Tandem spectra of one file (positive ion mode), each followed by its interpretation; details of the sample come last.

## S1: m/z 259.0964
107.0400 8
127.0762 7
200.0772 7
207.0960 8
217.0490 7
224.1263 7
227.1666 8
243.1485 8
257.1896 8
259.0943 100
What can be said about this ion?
Tentative composition C13H16NaO4+. This ion alone may not settle the call. Eluted at 4.1 min.

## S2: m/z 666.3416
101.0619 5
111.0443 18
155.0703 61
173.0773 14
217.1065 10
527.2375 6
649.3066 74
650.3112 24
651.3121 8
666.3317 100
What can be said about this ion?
Ion C30H52NO15+, likely [M+NH4]+ of C30H48O15; structure open. Eluted at 4.8 min.
Assigned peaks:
  111.0443 = C6H7O2+
  155.0703 = C8H11O3+
  217.1065 = C10H17O5+
  649.3066 = C30H49O15+
  666.3317 = C30H52NO15+ precursor
Chance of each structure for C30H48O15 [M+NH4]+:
  0.21 O=C1CCCCC(=O)OCCOCCOC(=O)CCCCC(=O)OCCOCCOC(=O)CCCCC(=O)OCCOCCO1 (in silico)
  0.79 other

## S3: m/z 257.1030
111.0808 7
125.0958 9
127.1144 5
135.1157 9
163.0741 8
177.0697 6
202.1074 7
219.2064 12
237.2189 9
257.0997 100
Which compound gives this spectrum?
Tentative composition C11H14N4NaO2+. This scan alone may not settle the call. Eluted at 2.3 min.

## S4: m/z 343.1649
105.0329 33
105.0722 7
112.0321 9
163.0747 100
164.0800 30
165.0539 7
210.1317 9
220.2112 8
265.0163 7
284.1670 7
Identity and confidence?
Tentative composition C19H23N2O4+. This scan alone may not settle the call. Eluted at 2.0 min.
Assigned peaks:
  105.0329 = C7H5O+
  163.0747 = C10H11O2+
  165.0539 = C9H9O3+

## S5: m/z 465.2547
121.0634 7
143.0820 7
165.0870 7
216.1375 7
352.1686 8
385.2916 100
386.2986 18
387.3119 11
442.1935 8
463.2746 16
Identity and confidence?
Ion C20H43NaO8P+, likely [M+Na]+ of C20H43O8P; structure open. This ion alone may not settle the call. Eluted at 6.4 min.
Assigned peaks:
  385.2916 = C20H42NaO5+

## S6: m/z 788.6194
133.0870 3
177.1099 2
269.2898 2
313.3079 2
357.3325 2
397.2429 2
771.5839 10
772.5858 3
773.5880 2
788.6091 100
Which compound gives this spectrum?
A weak lead: PC 36:1, C44H86NO8P, [M+H]+. This scan alone may not settle the call. Eluted at 7.9 min.
Assigned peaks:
  313.3079 = C20H41O2+
  357.3325 = C22H45O3+
  771.5839 = C44H84O8P+
  788.6091 = C44H87NO8P+ precursor

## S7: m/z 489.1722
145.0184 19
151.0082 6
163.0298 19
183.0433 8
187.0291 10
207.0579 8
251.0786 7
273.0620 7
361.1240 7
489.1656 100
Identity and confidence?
Ion formula C20H34KO11+; adduct and structure open. This ion alone may not settle the call. Eluted at 3.4 min.

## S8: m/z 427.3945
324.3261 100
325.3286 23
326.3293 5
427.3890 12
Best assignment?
[M+H]+ of C25H50N2O3; a weak lead is carboxymethyl-dimethyl-[3-(octadecanoylamino)propyl]azanium, CCCCCCCCCCCCCCCCCC(=O)NCCC[N+](C)(C)CC(=O)[O-] or something close to it. Eluted at 6.3 min.
Assigned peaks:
  324.3261 = C21H42NO+
  427.3890 = C25H51N2O3+ precursor
Chance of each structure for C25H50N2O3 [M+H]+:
  0.68 carboxymethyl-dimethyl-[3-(octadecanoylamino)propyl]azanium, CCCCCCCCCCCCCCCCCC(=O)NCCC[N+](C)(C)CC(=O)[O-]
  0.06 CC(C)CCCCCCCCCCCCCCC(=O)NCCC[N+](C)(C)CC(=O)[O-]
  0.26 other

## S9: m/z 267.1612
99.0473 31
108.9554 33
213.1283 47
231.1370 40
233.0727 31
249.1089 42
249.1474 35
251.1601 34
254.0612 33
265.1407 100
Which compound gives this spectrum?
Tentative composition C15H23O4+. Eluted at 2.7 min.

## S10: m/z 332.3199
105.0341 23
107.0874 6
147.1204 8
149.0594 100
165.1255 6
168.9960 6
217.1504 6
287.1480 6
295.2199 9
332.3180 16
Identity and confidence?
Tentative composition C19H42NO3+. Eluted at 4.8 min.

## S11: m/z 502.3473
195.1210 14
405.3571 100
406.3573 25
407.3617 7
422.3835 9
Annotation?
[M+NH4]+ of C23H48O8S; a weak lead is CCCCCCCCCCCCCCCOCCOCCOCCOCCOS(=O)(=O)O or something close to it. Eluted at 8.0 min.
Assigned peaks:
  405.3571 = C23H49O5+
Chance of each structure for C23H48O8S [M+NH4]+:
  0.52 CCCCCCCCCCCCCCCOCCOCCOCCOCCOS(=O)(=O)O
  0.48 other

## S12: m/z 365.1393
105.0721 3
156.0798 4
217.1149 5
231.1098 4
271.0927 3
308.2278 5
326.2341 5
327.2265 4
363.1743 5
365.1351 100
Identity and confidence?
Tentative composition C20H22NaO5+. This ion alone may not settle the call. Eluted at 3.0 min.

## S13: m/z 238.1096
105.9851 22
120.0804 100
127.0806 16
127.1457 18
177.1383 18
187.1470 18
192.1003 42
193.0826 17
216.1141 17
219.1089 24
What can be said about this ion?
Tentative composition C12H16NO4+. Some main peaks are unassigned, so the spectrum may be mixed. Eluted at 2.7 min.

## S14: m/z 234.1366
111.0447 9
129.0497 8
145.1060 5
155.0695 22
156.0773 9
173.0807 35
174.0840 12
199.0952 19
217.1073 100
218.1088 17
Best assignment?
Tentatively Lactone G (AA-DEG), O=C1CCCCC(=O)OCCOCCO1 (C10H16O5, [M+NH4]+). Eluted at 2.6 min.
Assigned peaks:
  111.0447 = C6H7O2+
  155.0695 = C8H11O3+
  173.0807 = C8H13O4+
  199.0952 = C10H15O4+
  217.1073 = C10H17O5+
Chance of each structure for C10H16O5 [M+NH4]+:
  0.62 Lactone G (AA-DEG), O=C1CCCCC(=O)OCCOCCO1
  0.03 6-(2-ethenoxyethoxy)-6-oxohexanoic acid, C=COCCOC(=O)CCCCC(=O)O
  0.35 other

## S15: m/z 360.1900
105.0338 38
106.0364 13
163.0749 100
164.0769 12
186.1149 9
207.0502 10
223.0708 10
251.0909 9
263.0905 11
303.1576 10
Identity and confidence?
Tentative composition C19H26N3O4+. This ion alone may not settle the call. Eluted at 2.1 min.
Assigned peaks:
  105.0338 = C7H5O+
  163.0749 = C10H11O2+
  223.0708 = C10H11N2O4+
  303.1576 = C18H23O4+

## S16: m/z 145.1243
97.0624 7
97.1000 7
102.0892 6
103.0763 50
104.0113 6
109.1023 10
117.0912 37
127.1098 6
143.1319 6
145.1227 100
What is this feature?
Ion C8H17O2+, likely [M+H]+ of C8H16O2; structure open. Eluted at 4.3 min.
Assigned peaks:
  97.0624 = C6H9O+
  97.1000 = C7H13+
  103.0763 = C5H11O2+
  109.1023 = C8H13+
  117.0912 = C6H13O2+
  127.1098 = C8H15O+
  145.1227 = C8H17O2+ precursor
Chance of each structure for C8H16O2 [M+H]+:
  0.15 Methyl heptanoate, CCCCCCC(=O)OC
  0.85 other

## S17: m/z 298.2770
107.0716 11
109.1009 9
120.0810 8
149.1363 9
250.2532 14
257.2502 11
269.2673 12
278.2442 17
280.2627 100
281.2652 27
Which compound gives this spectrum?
Tentative composition C18H36NO2+. Eluted at 4.7 min.
Assigned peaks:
  109.1009 = C8H13+
  120.0810 = C8H10N+
  250.2532 = C17H32N+
  280.2627 = C18H34NO+

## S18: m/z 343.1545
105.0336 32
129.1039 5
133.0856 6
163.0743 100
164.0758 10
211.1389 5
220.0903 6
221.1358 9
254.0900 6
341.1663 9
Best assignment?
[M+H]+ of C20H22O5; a weak lead is Di(propylene glycol) dibenzoate, CC(COCC(C)OC(=O)c1ccccc1)OC(=O)c1ccccc1 or something close to it. This scan alone may not settle the call. Eluted at 2.3 min.
Assigned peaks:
  105.0336 = C7H5O+
  163.0743 = C10H11O2+
Chance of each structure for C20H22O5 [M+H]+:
  0.42 Di(propylene glycol) dibenzoate, CC(COCC(C)OC(=O)c1ccccc1)OC(=O)c1ccccc1
  0.07 2-(2-benzoyloxypropoxy)propyl benzoate, CC(COC(=O)c1ccccc1)OCC(C)OC(=O)c1ccccc1
  0.06 3-(3-benzoyloxypropoxy)propyl benzoate, O=C(OCCCOCCCOC(=O)c1ccccc1)c1ccccc1
  0.45 other

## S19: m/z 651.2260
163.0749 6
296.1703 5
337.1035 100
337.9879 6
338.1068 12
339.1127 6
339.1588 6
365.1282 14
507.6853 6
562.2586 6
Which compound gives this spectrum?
Tentative composition C36H36NaO10+. Eluted at 0.9 min.
Assigned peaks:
  163.0749 = C10H11O2+

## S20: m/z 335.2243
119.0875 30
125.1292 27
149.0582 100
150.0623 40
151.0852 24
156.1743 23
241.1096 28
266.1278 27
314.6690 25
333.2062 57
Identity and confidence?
Tentative composition C20H31O4+. This scan alone may not settle the call. Eluted at 5.2 min.

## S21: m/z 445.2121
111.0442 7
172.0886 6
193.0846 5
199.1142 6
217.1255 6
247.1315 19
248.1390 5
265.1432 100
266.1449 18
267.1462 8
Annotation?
[M+H]+ of C21H32O10; a weak lead is dihydrophaseic acid 4-O-glucoside, CC(C=CC1(O)C2(C)COC1(C)CC(OC1OC(CO)C(O)C(O)C1O)C2)=CC(=O)O or something close to it. Class: Prenol lipids. Eluted at 2.5 min.
Assigned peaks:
  111.0442 = C6H7O2+
  193.0846 = C11H13O3+
  247.1315 = C15H19O3+
  265.1432 = C15H21O4+
Chance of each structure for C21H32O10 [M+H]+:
  0.68 dihydrophaseic acid 4-O-glucoside, CC(C=CC1(O)C2(C)COC1(C)CC(OC1OC(CO)C(O)C(O)C1O)C2)=CC(=O)O
  0.09 CC1C2(OC3OC(CO)C(O)C(O)C3O)CC34CC(=O)OC3(CC(O)C4C)C1(C)CO2
  0.23 other

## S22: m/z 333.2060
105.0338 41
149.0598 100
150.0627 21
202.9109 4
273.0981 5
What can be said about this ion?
Tentative composition C20H29O4+. This scan alone may not settle the call. Eluted at 5.6 min.
Assigned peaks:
  105.0338 = C7H5O+
  149.0598 = C9H9O2+

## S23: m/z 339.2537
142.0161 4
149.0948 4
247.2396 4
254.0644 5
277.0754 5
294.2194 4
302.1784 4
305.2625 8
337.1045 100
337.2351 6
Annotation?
Tentative composition C18H36NaO4+. This scan alone may not settle the call. Some main peaks are unassigned, so the spectrum may be mixed. Eluted at 5.6 min.

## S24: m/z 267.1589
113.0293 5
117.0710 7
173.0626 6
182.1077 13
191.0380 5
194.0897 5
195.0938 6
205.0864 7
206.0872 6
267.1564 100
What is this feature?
Tentative composition C15H23O4+. This scan alone may not settle the call. Eluted at 2.9 min.

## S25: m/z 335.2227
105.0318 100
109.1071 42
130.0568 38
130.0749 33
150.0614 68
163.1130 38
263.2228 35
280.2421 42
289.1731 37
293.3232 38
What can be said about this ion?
Tentative composition C20H31O4+. This scan alone may not settle the call. Eluted at 5.2 min.

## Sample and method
Sample origin: Homo sapiens
Instrument: maXis
Study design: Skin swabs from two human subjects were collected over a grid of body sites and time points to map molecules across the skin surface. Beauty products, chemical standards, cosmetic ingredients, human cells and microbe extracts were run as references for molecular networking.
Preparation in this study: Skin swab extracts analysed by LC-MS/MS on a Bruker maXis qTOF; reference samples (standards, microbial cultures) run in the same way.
Material: skin swab
Project: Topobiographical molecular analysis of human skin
